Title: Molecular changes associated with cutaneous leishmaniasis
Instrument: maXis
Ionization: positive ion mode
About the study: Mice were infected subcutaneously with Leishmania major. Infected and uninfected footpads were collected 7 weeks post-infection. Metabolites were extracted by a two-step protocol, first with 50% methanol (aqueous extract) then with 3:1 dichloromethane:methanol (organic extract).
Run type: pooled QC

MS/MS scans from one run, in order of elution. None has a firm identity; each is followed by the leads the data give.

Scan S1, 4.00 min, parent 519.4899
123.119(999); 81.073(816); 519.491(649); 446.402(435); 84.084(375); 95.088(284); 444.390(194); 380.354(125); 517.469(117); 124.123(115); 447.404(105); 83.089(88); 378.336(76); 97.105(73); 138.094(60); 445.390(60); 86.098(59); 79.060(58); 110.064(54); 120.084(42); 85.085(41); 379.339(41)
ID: Ion formula probably C33H63N2O2+. Much of the strong signal is not assigned to this ion.

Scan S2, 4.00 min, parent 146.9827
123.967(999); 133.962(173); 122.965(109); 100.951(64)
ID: Reads as inorganic or metal-containing ion. A better scan would help confirm this.

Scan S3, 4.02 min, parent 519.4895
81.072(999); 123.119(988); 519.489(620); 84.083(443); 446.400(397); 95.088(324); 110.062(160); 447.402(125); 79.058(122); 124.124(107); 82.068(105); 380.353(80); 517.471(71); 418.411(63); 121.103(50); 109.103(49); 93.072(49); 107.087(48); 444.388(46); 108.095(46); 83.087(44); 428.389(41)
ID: Ion formula probably C33H63N2O2+. Much of the strong signal is not assigned to this ion.
